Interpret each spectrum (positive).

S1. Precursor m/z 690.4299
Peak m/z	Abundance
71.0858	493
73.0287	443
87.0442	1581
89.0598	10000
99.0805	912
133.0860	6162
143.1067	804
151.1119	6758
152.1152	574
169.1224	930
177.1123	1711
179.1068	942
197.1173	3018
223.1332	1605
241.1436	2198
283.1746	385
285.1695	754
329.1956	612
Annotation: Low-mass fragments fit 89.0598 C4H9O2+, 87.0442 C4H7O2+. RT 2.7 min.

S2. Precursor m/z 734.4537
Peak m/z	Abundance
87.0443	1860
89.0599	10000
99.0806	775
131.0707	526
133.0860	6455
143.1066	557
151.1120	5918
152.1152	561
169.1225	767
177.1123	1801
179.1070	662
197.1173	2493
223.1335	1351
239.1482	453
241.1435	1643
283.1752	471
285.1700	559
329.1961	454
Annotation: Tentative formulas, best first: C33H68NO16+ (score 0.10, explains 97%). Low-mass fragments fit 131.0707 C6H11O3+, 89.0599 C4H9O2+, 87.0443 C4H7O2+. RT 2.8 min.

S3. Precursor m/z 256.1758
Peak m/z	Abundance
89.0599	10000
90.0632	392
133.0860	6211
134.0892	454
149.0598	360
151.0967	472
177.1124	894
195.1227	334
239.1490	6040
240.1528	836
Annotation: Likely pentaethylene glycol, OCCOCCOCCOCCOCCO (C10H22O6, [M+NH4]+). Likely class: Organooxygen compounds. Estimated probability 0.90. RT 2.8 min.
Chance of each structure for C10H22O6 [M+NH4]+: pentaethylene glycol, OCCOCCOCCOCCOCCO: 90%; none of these: 10%
Fragment ions: 239.1490: C10H23O6+ loss of NH3; 177.1124: C8H17O4+ (*CCOCCOCCOCCO); 151.0967: C6H15O4+ (*OCCOCCOCCO); 89.0599: C4H9O2+ (*CCOCCO)

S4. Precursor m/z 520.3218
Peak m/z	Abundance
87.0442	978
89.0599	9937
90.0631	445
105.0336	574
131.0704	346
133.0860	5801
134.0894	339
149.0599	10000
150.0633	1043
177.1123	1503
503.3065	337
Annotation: Low-mass fragments fit 89.0599 C4H9O2+, 87.0442 C4H7O2+. RT 2.8 min.

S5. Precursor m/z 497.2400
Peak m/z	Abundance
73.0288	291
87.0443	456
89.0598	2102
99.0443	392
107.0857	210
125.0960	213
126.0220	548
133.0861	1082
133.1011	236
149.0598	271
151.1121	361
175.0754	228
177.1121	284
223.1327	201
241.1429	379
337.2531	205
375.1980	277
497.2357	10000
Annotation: Low-mass fragments fit 107.0857 C8H11+, 89.0598 C4H9O2+, 87.0443 C4H7O2+, 73.0288 C3H5O2+. RT 2.8 min.

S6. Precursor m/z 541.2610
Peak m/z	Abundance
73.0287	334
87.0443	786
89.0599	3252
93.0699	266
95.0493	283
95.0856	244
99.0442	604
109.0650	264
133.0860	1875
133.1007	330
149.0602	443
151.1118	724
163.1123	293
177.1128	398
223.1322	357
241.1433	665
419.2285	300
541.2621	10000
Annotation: Tentative formulas, best first: C27H41O11+ (score 0.12, explains 100%). Low-mass fragments fit 163.1123 C11H15O+, 95.0856 C7H11+, 93.0699 C7H9+, 89.0599 C4H9O2+, 87.0443 C4H7O2+, 73.0287 C3H5O2+. RT 2.8 min.

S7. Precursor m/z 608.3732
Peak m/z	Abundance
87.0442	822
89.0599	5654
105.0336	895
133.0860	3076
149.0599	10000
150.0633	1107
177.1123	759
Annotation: Low-mass fragments fit 89.0599 C4H9O2+, 87.0442 C4H7O2+. RT 2.9 min.

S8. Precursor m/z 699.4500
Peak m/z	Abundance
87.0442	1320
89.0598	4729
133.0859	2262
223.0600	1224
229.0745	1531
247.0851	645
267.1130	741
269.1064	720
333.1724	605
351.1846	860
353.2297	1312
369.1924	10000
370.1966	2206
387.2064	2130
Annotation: Low-mass fragments fit 89.0598 C4H9O2+, 87.0442 C4H7O2+. RT 3.0 min.

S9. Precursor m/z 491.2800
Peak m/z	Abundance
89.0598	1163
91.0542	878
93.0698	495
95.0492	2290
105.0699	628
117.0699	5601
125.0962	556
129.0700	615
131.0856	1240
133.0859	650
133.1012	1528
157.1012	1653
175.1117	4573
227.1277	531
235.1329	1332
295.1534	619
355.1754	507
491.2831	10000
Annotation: Low-mass fragments fit 157.1012 C12H13+, 131.0856 C10H11+, 129.0700 C10H9+, 117.0699 C9H9+, 105.0699 C8H9+, 93.0698 C7H9+, 91.0542 C7H7+, 89.0598 C4H9O2+. RT 3.0 min.

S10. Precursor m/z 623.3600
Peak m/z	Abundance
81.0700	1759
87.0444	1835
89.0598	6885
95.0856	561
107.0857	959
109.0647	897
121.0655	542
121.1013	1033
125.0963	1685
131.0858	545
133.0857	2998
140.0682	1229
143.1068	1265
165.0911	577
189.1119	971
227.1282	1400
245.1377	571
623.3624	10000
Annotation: Tentative formulas, best first: C37H51O8+ (score 0.15, explains 95%). Low-mass fragments fit 131.0858 C10H11+, 121.1013 C9H13+, 121.0655 C8H9O+, 107.0857 C8H11+, 95.0856 C7H11+, 89.0598 C4H9O2+, 87.0444 C4H7O2+, 81.0700 C6H9+. RT 3.1 min.

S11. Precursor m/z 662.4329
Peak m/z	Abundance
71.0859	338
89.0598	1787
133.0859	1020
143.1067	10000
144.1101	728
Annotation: Likely CCCCCC(=O)OCCOCCOCCOCCOCCOCCOCCOCCOCCOCCOCCOCCO (C30H60O14, [M+NH4]+). Likely class: Fatty Acyls. Estimated probability 0.74. RT 3.1 min.
Chance of each structure for C30H60O14 [M+NH4]+: CCCCCC(=O)OCCOCCOCCOCCOCCOCCOCCOCCOCCOCCOCCOCCO: 74%; none of these: 26%
Fragment ions: 143.1067: C8H15O2+ (*CCOC(=O)CCCCC); 89.0598: C4H9O2+ (*CCOCCO)

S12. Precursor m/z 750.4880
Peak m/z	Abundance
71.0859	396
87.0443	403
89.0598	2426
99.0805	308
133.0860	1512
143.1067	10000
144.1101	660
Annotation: C34H72NO16+; most likely C34H68O16 as [M+NH4]+. No structure assigned. Estimated probability 0.89. RT 3.2 min.
Chance of each structure for C34H68O16 [M+NH4]+: CCCCCC(=O)OCCOCCOCCOCCOCCOCCOCCOCCOCCOCCOCCOCCOCCOCCO (in silico): 20%; none of these: 80%
Fragment ions: 143.1067: C8H15O2+; 89.0598: C4H9O2+; 87.0443: C4H7O2+

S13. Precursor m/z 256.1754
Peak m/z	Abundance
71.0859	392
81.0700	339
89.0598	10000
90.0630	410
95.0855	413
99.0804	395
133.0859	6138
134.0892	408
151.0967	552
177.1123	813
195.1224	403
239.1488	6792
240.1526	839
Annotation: Likely pentaethylene glycol, OCCOCCOCCOCCOCCO (C10H22O6, [M+NH4]+). Likely class: Organooxygen compounds. Estimated probability 0.89. RT 3.2 min.
Chance of each structure for C10H22O6 [M+NH4]+: pentaethylene glycol, OCCOCCOCCOCCOCCO: 89%; none of these: 11%
Fragment ions: 239.1488: C10H23O6+ loss of NH3; 195.1224: C8H19O5+ (*OCCOCCOCCOCCO); 177.1123: C8H17O4+ (*CCOCCOCCOCCO); 151.0967: C6H15O4+ (*OCCOCCOCCO); 95.0855: C7H11+ loss of C3H15NO6; 89.0598: C4H9O2+ (*CCOCCO)

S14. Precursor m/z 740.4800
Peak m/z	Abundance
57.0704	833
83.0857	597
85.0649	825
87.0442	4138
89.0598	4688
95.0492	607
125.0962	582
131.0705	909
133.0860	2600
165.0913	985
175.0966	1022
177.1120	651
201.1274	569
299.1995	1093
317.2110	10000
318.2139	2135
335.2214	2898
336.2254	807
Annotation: Low-mass fragments fit 89.0598 C4H9O2+, 87.0442 C4H7O2+, 83.0857 C6H11+, 57.0704 C4H9+. RT 3.2 min.

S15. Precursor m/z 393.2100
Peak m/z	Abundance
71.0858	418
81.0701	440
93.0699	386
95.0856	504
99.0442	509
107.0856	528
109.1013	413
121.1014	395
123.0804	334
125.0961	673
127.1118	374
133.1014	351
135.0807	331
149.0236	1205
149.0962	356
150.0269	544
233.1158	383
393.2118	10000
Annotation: [M+Na]+ of C16H34O9; best candidate, uncertain: Octaethylene glycol, OCCOCCOCCOCCOCCOCCOCCOCCO. This ion alone may not settle the call. Estimated probability 0.62. RT 3.2 min.
Fragment ions: 393.2118: C16H34NaO9+ precursor; 149.0962: C10H13O+; 149.0236: C8H5O3+; 135.0807: C9H11O+; 127.1118: C8H15O+; 125.0961: C8H13O+; 123.0804: C8H11O+; 121.1014: C9H13+; 109.1013: C8H13+; 107.0856: C8H11+; 99.0442: C5H7O2+; 95.0856: C7H11+; 93.0699: C7H9+; 81.0701: C6H9+; 71.0858: C5H11+

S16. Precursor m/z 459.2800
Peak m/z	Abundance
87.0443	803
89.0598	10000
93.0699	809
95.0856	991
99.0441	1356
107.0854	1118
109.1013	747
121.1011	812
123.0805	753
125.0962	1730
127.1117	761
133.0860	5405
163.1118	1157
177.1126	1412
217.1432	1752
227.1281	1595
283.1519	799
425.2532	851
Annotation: Likely decaethylene glycol, OCCOCCOCCOCCOCCOCCOCCOCCOCCOCCO (C20H42O11, [M+H]+). Likely class: Organooxygen compounds. Estimated probability 0.82. RT 3.2 min.
Chance of each structure for C20H42O11 [M+H]+: decaethylene glycol, OCCOCCOCCOCCOCCOCCOCCOCCOCCOCCO: 82%; none of these: 18%
Fragment ions: 227.1281: C12H19O4+; 217.1432: C11H21O4+; 177.1126: C8H17O4+ (*CCOCCOCCOCCO); 163.1118: C11H15O+; 127.1117: C8H15O+; 125.0962: C8H13O+; 123.0805: C8H11O+; 121.1011: C9H13+; 109.1013: C8H13+; 107.0854: C8H11+; 99.0441: C5H7O2+; 95.0856: C7H11+; 93.0699: C7H9+; 89.0598: C4H9O2+ (*CCOCCO); 87.0443: C4H7O2+

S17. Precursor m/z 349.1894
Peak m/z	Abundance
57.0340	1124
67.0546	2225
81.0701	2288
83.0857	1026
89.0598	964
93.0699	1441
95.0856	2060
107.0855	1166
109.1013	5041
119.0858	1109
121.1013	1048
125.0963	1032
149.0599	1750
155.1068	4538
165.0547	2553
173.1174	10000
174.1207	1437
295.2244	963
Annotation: Low-mass fragments fit 121.1013 C9H13+, 119.0858 C9H11+, 109.1013 C8H13+, 107.0855 C8H11+, 95.0856 C7H11+, 93.0699 C7H9+, 89.0598 C4H9O2+, 83.0857 C6H11+, 81.0701 C6H9+, 67.0546 C5H7+, 57.0340 C3H5O+. RT 3.3 min.

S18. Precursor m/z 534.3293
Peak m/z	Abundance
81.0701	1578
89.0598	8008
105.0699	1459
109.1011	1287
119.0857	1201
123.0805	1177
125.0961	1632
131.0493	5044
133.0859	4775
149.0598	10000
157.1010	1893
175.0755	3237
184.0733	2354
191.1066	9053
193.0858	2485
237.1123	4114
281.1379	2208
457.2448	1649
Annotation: Tentative formulas, best first: C26H48NO10+ (score 0.17, explains 100%). Low-mass fragments fit 157.1010 C12H13+, 119.0857 C9H11+, 109.1011 C8H13+, 105.0699 C8H9+, 89.0598 C4H9O2+, 81.0701 C6H9+. RT 3.3 min.

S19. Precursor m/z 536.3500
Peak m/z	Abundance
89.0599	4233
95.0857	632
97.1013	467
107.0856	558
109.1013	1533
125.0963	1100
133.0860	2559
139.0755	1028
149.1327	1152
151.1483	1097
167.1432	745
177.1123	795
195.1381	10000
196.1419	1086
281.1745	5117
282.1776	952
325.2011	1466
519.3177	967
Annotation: Low-mass fragments fit 151.1483 C11H19+, 149.1327 C11H17+, 109.1013 C8H13+, 107.0856 C8H11+, 95.0857 C7H11+, 89.0599 C4H9O2+. RT 3.4 min.

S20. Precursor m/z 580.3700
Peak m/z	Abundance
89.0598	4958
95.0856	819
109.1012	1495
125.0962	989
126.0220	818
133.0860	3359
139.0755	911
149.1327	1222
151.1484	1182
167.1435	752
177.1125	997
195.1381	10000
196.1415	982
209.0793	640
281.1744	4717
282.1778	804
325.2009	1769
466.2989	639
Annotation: Low-mass fragments fit 167.1435 C11H19O+, 151.1484 C11H19+, 149.1327 C11H17+, 109.1012 C8H13+, 95.0856 C7H11+, 89.0598 C4H9O2+. RT 3.4 min.

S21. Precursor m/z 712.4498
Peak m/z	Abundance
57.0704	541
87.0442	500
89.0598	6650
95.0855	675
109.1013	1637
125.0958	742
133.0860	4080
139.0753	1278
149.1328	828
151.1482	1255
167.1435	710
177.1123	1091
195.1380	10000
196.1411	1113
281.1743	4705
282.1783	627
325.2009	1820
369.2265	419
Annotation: Low-mass fragments fit 167.1435 C11H19O+, 151.1482 C11H19+, 149.1328 C11H17+, 109.1013 C8H13+, 95.0855 C7H11+, 89.0598 C4H9O2+, 57.0704 C4H9+. RT 3.4 min.

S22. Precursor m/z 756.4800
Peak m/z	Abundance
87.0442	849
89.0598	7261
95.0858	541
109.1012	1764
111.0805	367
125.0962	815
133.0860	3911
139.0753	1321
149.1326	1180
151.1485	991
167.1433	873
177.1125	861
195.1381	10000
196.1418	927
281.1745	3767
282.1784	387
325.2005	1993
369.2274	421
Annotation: Low-mass fragments fit 151.1485 C11H19+, 149.1326 C11H17+, 109.1012 C8H13+, 95.0858 C7H11+, 89.0598 C4H9O2+, 87.0442 C4H7O2+. RT 3.4 min.

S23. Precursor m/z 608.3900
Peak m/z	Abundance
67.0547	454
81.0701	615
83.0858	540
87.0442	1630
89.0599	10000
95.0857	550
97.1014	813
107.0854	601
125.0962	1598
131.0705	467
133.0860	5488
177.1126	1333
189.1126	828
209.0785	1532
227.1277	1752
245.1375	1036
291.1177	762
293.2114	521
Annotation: Low-mass fragments fit 107.0854 C8H11+, 97.1014 C7H13+, 95.0857 C7H11+, 89.0599 C4H9O2+, 87.0442 C4H7O2+, 83.0858 C6H11+, 81.0701 C6H9+. RT 3.4 min.

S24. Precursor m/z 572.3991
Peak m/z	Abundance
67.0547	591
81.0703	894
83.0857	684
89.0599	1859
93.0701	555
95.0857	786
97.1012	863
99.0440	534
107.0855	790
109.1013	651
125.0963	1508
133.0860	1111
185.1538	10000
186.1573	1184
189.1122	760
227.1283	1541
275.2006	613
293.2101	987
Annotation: [M+NH4]+ of C27H54O11; best candidate, uncertain: CCCCCCCCC(=O)OCCOCCOCCOCCOCCOCCOCCOCCOCCO. Estimated probability 0.70. RT 3.8 min.
Chance of each structure for C27H54O11 [M+NH4]+: CCCCCCCCC(=O)OCCOCCOCCOCCOCCOCCOCCOCCOCCO: 70%; none of these: 30%
Fragment ions: 293.2101: C18H29O3+; 275.2006: C18H27O2+; 227.1283: C12H19O4+; 189.1122: C9H17O4+; 185.1538: C11H21O2+; 125.0963: C8H13O+; 109.1013: C8H13+; 107.0855: C8H11+; 99.0440: C5H7O2+; 97.1012: C7H13+; 95.0857: C7H11+; 93.0701: C7H9+; 89.0599: C4H9O2+; 83.0857: C6H11+; 81.0703: C6H9+; 67.0547: C5H7+

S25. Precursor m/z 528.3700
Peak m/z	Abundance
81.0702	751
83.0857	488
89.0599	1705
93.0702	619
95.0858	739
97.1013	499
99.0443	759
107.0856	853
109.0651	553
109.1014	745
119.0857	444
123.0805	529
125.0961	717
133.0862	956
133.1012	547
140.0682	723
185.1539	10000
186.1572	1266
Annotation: Tentative formulas, best first: C32H50NO5+ (score 0.28, explains 90%). Low-mass fragments fit 109.1014 C8H13+, 107.0856 C8H11+, 95.0858 C7H11+, 93.0702 C7H9+, 89.0599 C4H9O2+, 81.0702 C6H9+. RT 3.8 min.

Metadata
Organism or sample type: Homo sapiens
Instrument: Q Exactive
Study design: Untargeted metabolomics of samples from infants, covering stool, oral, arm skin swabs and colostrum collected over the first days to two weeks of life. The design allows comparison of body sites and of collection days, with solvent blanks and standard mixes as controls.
Sample: extract: ethanol-water (9:1); method: C18 reverse phase, positive ESI, Q Exactive; time: day 7; material: feces
Accession: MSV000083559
